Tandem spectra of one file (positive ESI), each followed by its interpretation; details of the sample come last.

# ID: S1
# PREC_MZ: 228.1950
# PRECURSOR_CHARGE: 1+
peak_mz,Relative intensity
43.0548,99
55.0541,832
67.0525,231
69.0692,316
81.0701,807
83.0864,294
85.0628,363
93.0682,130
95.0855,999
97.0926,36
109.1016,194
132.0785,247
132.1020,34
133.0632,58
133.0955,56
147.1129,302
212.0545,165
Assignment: Tentative composition C13H26NO2+. This spectrum alone may not be enough to confirm it. Estimated probability 0.83. It comes off at 5244 s.
Peak assignments: 109.1016: C8H13+; 95.0855: C7H11+; 81.0701: C6H9+; 69.0692: C5H9+; 55.0541: C4H7+; 43.0548: C3H7+

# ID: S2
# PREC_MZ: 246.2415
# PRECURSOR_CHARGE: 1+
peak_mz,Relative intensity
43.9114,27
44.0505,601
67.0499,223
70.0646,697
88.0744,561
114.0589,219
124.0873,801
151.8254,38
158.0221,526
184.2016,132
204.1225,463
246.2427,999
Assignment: Tentative composition C14H32NO2+. It comes off at 5226 s.

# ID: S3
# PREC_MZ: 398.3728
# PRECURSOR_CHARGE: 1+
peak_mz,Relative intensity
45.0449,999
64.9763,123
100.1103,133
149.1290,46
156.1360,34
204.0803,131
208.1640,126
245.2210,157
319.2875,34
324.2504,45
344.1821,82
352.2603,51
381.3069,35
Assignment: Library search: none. Formula candidates: C23H48N3O2+ 0.26. It comes off at 5239 s.

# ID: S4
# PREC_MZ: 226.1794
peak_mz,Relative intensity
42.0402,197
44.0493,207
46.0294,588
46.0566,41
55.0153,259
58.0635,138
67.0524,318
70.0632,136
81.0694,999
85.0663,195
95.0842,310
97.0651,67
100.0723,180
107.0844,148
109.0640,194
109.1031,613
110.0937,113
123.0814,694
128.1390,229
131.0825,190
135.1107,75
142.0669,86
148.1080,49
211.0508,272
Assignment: The ion is C13H24NO2+. It comes off at 5220 s.

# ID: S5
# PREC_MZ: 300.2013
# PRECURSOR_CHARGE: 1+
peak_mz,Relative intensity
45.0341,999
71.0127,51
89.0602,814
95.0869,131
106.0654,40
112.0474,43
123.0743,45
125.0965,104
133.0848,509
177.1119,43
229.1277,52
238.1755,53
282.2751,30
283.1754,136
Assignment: Likely Hexaethylene glycol, OCCOCCOCCOCCOCCOCCO (C12H26O7, [M+NH4]+). Estimated probability 0.89. It comes off at 5281 s.
Peak assignments: 283.1754: C12H27O7+; 133.0848: C6H13O3+ (piece *CCOCCOCCO); 125.0965: C8H13O+; 89.0602: C4H9O2+ (piece *CCOCCO); 71.0127: C3H3O2+; 45.0341: C2H5O+
Chance of each structure for C12H26O7 [M+NH4]+: Hexaethylene glycol, OCCOCCOCCOCCOCCOCCO: 0.89; other: 0.11

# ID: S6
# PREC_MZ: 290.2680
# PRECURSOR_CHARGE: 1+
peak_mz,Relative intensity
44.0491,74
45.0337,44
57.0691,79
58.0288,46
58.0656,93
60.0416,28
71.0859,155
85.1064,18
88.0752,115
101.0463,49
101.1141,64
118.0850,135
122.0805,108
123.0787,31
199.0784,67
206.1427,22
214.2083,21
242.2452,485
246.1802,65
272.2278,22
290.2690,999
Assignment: Tentative composition C16H36NO3+. This spectrum alone may not be enough to confirm it. It comes off at 5274 s.

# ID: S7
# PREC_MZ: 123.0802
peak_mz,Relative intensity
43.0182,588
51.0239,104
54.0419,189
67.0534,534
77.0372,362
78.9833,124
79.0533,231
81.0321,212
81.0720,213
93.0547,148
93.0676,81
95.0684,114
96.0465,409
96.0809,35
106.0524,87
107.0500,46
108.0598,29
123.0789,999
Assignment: Tentative composition C8H11O+. It comes off at 5213 s.

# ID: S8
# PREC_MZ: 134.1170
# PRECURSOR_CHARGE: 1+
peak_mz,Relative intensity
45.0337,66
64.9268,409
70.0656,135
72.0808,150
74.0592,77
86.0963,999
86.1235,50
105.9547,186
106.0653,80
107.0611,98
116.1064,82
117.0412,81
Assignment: Ion C6H16NO2+, likely [M+H]+ of C6H15NO2; structure open. Estimated probability 0.88. It comes off at 5254 s.
Peak assignments: 116.1064: C6H14NO+; 86.0963: C5H12N+; 74.0592: C3H8NO+; 72.0808: C4H10N+; 70.0656: C4H8N+; 45.0337: C2H5O+

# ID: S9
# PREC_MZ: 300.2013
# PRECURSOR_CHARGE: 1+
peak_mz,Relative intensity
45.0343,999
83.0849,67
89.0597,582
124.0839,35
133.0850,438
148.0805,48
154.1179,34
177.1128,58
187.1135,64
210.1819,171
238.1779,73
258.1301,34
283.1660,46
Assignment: Likely Hexaethylene glycol, OCCOCCOCCOCCOCCOCCO (C12H26O7, [M+NH4]+). Estimated probability 0.88. It comes off at 5245 s.
Peak assignments: 133.0850: C6H13O3+ (piece *CCOCCOCCO); 89.0597: C4H9O2+ (piece *CCOCCO); 83.0849: C6H11+; 45.0343: C2H5O+
Chance of each structure for C12H26O7 [M+NH4]+: Hexaethylene glycol, OCCOCCOCCOCCOCCOCCO: 0.88; other: 0.12

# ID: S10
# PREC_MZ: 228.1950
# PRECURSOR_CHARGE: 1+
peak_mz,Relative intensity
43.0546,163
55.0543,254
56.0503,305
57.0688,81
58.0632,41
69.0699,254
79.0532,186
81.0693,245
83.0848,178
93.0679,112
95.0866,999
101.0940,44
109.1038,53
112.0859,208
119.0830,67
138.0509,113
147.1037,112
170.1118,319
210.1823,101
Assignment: The ion is C13H26NO2+. It comes off at 5280 s.

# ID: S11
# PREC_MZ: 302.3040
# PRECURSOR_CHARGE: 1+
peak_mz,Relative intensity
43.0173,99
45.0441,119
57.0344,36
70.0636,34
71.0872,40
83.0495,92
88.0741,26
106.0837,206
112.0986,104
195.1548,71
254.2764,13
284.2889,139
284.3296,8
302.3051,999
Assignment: The ion is C18H40NO2+. It comes off at 5224 s.

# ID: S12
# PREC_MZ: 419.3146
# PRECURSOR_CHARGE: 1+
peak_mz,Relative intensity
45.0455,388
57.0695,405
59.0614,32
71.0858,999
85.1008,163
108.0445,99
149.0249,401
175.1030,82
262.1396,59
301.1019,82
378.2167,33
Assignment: Tentative composition C26H43O4+. This spectrum alone may not be enough to confirm it. Estimated probability 0.68. It comes off at 5279 s.
Peak assignments: 85.1008: C6H13+; 71.0858: C5H11+; 57.0695: C4H9+

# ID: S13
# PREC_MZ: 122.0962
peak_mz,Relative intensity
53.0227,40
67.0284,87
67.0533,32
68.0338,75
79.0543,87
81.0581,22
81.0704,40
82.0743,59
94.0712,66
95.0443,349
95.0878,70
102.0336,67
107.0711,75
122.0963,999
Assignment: The ion is C8H12N+. This scan alone may not settle the call. It comes off at 5247 s.

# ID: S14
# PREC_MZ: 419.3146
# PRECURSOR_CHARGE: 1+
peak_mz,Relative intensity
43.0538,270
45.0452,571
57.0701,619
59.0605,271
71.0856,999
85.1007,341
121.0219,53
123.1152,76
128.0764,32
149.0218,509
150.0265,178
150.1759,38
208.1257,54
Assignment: Tentative composition C26H43O4+. This spectrum alone may not be enough to confirm it. Estimated probability 0.73. It comes off at 5258 s.
Peak assignments: 85.1007: C6H13+; 71.0856: C5H11+; 57.0701: C4H9+; 43.0538: C3H7+

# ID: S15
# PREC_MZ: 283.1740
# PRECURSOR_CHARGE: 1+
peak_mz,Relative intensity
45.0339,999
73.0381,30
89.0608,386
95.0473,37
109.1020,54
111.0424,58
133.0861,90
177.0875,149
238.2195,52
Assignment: Tentatively Hexaethylene glycol, OCCOCCOCCOCCOCCOCCO (C12H26O7, [M+H]+). Another ion of the same compound would help confirm this. Estimated probability 0.53. It comes off at 5241 s.
Peak assignments: 133.0861: C6H13O3+; 109.1020: C8H13+; 45.0339: C2H5O+

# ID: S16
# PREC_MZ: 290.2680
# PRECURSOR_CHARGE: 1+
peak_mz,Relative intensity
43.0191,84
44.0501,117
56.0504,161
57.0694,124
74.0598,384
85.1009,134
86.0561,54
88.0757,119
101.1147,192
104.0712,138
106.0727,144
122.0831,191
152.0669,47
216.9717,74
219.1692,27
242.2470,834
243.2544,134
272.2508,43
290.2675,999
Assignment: Ion C16H36NO3+, likely [M+H]+ of C16H35NO3; structure open. Class: Organonitrogen compounds. Estimated probability 0.85. It comes off at 5242 s.
Peak assignments: 290.2675: precursor; 242.2470: C15H32NO+; 104.0712: C4H10NO2+; 88.0757: C4H10NO+; 85.1009: C6H13+; 74.0598: C3H8NO+; 57.0694: C4H9+; 56.0504: C3H6N+; 44.0501: C2H6N+
Chance of each structure for C16H35NO3 [M+H]+: N,N-bis(2-hydroxyethyl)dodecan-1-amine oxide, CCCCCCCCCCCC[N+]([O-])(CCO)CCO: 0.49; other: 0.51

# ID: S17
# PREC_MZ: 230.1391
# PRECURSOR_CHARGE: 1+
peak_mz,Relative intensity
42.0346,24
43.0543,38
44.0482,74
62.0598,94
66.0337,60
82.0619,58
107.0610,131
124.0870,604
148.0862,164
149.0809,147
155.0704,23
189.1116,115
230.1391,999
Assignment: Tentative composition C12H16N5+. This spectrum alone may not be enough to confirm it. Estimated probability 0.79. It comes off at 5236 s.
Peak assignments: 230.1391: precursor; 148.0862: C8H10N3+; 124.0870: C6H10N3+; 107.0610: C6H7N2+; 66.0337: C4H4N+; 43.0543: C3H7+; 42.0346: C2H4N+

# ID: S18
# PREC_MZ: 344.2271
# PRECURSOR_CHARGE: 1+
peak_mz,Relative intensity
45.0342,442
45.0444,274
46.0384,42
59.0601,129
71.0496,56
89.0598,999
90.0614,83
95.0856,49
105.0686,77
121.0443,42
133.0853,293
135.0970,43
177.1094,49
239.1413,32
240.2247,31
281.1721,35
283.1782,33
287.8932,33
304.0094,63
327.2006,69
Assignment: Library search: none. Formula candidates: C15H30N5O4+ 0.34. Small ions: 89.0598 C4H9O2+, 71.0496 C4H7O+, 59.0601 C2H7N2+, 45.0342 C2H5O+. Possible markers: 89.0598 (polyethylene glycol unit). It comes off at 5222 s.

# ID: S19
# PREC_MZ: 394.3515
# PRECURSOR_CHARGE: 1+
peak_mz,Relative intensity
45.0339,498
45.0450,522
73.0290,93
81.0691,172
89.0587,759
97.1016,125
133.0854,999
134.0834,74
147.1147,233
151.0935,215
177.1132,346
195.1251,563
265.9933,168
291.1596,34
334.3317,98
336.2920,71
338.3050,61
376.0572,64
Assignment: Tentative composition C21H48NO5+. This spectrum alone may not be enough to confirm it. Estimated probability 0.70. It comes off at 5247 s.
Peak assignments: 97.1016: C7H13+; 81.0691: C6H9+; 73.0290: C3H5O2+; 45.0339: C2H5O+
Chance of each structure for C21H44O5 [M+NH4]+: 2-[2-[2-(2-tridecoxyethoxy)ethoxy]ethoxy]ethanol, CCCCCCCCCCCCCOCCOCCOCCOCCO: 0.10; other: 0.90

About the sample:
Species: Homo sapiens
Instrument: 6545 Q-TOF LC/MS
Study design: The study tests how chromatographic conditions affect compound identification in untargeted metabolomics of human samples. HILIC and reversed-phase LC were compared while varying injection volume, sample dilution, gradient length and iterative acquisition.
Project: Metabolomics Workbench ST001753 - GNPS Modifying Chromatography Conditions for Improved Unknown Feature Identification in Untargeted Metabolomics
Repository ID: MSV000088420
